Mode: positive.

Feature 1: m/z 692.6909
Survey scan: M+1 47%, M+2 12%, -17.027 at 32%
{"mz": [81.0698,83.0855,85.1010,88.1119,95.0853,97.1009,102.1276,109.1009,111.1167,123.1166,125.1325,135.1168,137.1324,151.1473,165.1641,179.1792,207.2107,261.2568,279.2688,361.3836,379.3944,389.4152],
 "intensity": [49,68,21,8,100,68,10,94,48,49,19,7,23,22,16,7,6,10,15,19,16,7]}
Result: Tentative composition C45H90NO3+. Estimated probability 0.71. RT = 20.4 min CE 30.
Assigned peaks: 81.0698 = C6H9+; 83.0855 = C6H11+; 85.1010 = C6H13+; 95.0853 = C7H11+; 97.1009 = C7H13+; 109.1009 = C8H13+; 111.1167 = C8H15+; 123.1166 = C9H15+; 125.1325 = C9H17+; 135.1168 = C10H15+; 137.1324 = C10H17+; 151.1473 = C11H19+; 165.1641 = C12H21+; 179.1792 = C13H23+; 207.2107 = C15H27+; 261.2568 = C19H33+

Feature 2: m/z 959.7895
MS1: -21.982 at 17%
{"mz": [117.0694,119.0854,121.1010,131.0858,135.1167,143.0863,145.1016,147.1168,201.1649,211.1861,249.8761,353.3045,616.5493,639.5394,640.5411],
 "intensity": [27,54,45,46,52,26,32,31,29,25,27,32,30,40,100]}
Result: Tentative composition C62H104NO6+. The selected precursor is its M+1 isotope peak. Estimated probability 0.81. RT = 20.4 min CE 30.

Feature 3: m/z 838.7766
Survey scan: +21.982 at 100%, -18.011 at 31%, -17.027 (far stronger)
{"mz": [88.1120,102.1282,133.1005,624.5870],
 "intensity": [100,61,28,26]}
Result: Tentative composition C52H102NO6+. The selected precursor is its M+2 isotope peak. Estimated probability 0.72. RT = 20.5 min CE 30.

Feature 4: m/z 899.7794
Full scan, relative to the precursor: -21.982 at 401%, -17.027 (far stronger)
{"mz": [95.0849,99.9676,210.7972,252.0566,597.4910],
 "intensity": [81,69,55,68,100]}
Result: The ion is C56H103N2O6+. This ion alone may not settle the call. RT = 20.5 min CE 30.

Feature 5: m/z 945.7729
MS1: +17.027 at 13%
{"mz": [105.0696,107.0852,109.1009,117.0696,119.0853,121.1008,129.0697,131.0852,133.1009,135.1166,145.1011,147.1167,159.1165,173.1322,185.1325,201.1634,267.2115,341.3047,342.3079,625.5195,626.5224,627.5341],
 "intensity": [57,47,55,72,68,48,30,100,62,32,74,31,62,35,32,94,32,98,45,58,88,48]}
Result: Tentative composition C61H102NO6+. RT = 20.5 min CE 30.

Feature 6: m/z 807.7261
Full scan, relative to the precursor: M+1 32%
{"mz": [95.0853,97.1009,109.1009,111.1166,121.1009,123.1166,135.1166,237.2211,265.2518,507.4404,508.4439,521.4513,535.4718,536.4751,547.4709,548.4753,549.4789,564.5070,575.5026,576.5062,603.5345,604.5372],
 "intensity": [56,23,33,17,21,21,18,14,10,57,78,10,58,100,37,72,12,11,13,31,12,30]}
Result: The ion is C50H96NO6+. Class: Glycerolipids. The selected precursor is its M+1 isotope peak. Estimated probability 0.98. RT = 20.5 min CE 30.

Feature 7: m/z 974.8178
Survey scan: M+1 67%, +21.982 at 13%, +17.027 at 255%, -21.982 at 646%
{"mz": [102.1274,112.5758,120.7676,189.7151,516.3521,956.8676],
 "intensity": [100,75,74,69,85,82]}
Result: Tentative composition C63H108NO6+. This scan alone may not settle the call. Much of the strong signal is not assigned to this ion. RT = 20.5 min CE 30.

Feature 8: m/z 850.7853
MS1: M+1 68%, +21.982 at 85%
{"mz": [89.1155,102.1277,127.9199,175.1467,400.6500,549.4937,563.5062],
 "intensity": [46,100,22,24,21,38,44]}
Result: Tentative composition C53H104NO6+. RT = 20.5 min CE 30.

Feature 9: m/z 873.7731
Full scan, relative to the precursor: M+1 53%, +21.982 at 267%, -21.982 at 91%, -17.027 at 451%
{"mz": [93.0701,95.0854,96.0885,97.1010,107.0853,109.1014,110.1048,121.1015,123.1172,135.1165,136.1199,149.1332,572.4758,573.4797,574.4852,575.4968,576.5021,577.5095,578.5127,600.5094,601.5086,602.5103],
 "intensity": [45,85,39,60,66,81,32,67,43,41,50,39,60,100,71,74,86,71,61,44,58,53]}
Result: The ion is C55H102NO6+. The selected precursor is its M+1 isotope peak. RT = 20.5 min CE 30.

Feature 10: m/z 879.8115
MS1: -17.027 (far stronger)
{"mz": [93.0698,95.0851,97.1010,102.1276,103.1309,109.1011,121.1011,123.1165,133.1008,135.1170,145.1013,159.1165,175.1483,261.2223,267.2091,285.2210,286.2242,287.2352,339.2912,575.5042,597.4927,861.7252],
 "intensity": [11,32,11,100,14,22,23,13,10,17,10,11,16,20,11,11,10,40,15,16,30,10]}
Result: By mass alone: 159.1165 C12H15+, 145.1013 C11H13+, 135.1170 C10H15+, 133.1008 C10H13+, 123.1165 C9H15+, 121.1011 C9H13+, 109.1011 C8H13+, 102.1276 C6H16N+, 97.1010 C7H13+, 95.0851 C7H11+, 93.0698 C7H9+. No confident formula. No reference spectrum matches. RT = 20.6 min CE 30.

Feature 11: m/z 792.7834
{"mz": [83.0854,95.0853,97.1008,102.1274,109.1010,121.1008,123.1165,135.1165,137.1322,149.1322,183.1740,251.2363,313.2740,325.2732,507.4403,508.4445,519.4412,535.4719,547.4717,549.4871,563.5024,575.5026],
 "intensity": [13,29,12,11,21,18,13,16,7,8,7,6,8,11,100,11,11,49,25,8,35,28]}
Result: By mass alone: 149.1322 C11H17+, 137.1322 C10H17+, 135.1165 C10H15+, 123.1165 C9H15+, 121.1008 C9H13+, 109.1010 C8H13+, 102.1274 C6H16N+, 97.1008 C7H13+, 95.0853 C7H11+, 83.0854 C6H11+. No confident formula. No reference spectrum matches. The spectrum may be mixed. RT = 20.6 min CE 30.

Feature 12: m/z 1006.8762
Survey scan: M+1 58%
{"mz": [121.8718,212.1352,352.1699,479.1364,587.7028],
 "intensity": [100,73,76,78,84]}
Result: Tentative composition C65H116NO6+. This scan alone may not settle the call. RT = 20.6 min CE 30.

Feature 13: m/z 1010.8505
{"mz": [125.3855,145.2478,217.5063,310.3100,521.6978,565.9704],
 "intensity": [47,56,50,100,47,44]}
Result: Likely formula C60H116NO8P ([M+H]+, ion C60H117NO8P+). Much of the strong signal is not assigned to this ion. RT = 20.6 min CE 30.

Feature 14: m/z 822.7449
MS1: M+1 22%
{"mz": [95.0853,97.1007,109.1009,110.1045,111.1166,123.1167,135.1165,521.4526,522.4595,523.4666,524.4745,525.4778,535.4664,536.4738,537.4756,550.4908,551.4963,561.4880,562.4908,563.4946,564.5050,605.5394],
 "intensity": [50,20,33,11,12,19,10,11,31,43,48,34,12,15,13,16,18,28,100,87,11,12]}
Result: Tentative composition C51H98NO6+. The selected precursor is its M+2 isotope peak. RT = 20.6 min CE 30.

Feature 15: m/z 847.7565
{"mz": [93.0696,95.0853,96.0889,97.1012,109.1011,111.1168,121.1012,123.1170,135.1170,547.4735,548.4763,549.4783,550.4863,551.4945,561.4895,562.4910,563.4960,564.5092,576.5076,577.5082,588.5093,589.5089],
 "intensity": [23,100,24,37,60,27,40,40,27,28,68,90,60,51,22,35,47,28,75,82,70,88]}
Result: The ion is C53H100NO6+. The selected precursor is its M+1 isotope peak. RT = 20.6 min CE 30.

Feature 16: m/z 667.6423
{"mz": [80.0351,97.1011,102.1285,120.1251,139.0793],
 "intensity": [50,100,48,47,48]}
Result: The ion is C42H84NO4+. The selected precursor is its M+1 isotope peak. RT = 20.6 min CE 30.

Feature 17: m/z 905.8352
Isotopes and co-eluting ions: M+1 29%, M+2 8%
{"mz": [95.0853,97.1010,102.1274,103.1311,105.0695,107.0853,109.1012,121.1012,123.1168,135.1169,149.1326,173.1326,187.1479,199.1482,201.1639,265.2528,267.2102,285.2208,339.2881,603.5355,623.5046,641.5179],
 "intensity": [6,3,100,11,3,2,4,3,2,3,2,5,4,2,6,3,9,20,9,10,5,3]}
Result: Tentative composition C57H110NO6+. The selected precursor is its M+1 isotope peak. Estimated probability 0.76. RT = 20.7 min CE 30.

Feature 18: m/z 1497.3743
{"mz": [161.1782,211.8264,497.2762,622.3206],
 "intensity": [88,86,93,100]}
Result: Reads as siloxane background ion. This scan alone may not settle the call. Estimated probability 0.93. RT = 20.7 min CE 30.

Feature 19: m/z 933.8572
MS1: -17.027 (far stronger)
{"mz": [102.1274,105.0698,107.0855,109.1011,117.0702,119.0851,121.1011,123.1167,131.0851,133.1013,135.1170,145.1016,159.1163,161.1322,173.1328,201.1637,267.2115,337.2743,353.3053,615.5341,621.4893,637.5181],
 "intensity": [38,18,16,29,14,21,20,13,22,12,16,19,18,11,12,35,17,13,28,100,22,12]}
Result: Tentative composition C58H113N2O6+. This ion alone may not settle the call. Estimated probability 0.88. RT = 20.7 min CE 30.
Assigned peaks: 102.1274 = C6H16N+; 105.0698 = C8H9+; 107.0855 = C8H11+; 109.1011 = C8H13+; 117.0702 = C9H9+; 119.0851 = C9H11+; 121.1011 = C9H13+; 123.1167 = C9H15+; 131.0851 = C10H11+; 133.1013 = C10H13+; 135.1170 = C10H15+; 145.1016 = C11H13+; 159.1163 = C12H15+; 161.1322 = C12H17+; 173.1328 = C13H17+; 201.1637 = C15H21+; 353.3053 = C22H41O3+

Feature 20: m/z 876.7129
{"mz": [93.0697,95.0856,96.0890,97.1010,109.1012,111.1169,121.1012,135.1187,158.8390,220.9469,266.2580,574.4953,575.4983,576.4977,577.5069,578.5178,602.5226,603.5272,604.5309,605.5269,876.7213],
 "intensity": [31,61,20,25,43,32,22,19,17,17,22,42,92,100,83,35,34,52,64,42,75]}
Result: Tentative composition C57H95O6+. The selected precursor is its M+1 isotope peak. RT = 20.7 min CE 30.

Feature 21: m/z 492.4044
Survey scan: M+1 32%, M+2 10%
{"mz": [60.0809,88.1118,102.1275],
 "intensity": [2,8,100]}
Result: Tentative composition C30H54NO4+. Estimated probability 0.72. RT = 20.7 min CE 30.
Assigned peaks: 88.1118 = C5H14N+; 102.1275 = C6H16N+

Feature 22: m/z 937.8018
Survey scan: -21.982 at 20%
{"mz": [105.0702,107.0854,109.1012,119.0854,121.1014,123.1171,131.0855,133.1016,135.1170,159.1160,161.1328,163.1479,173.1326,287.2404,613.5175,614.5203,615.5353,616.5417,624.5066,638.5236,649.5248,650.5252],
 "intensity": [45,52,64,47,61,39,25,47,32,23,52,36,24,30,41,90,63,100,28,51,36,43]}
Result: Tentative composition C60H106NO6+. The selected precursor is its M+1 isotope peak. Estimated probability 0.74. RT = 20.7 min CE 30.

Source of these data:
Sample origin: Caenorhabditis elegans
Mass spectrometer: Thermo Orbitrap ID-X Tribrid
Material: whole worms (day 1 adults)
Method: positive mode lipidomics, C18
Genotype: wild type
Medium: NGM plates with OP50, 51 mM NaCl
Time: day 1 adult
Sample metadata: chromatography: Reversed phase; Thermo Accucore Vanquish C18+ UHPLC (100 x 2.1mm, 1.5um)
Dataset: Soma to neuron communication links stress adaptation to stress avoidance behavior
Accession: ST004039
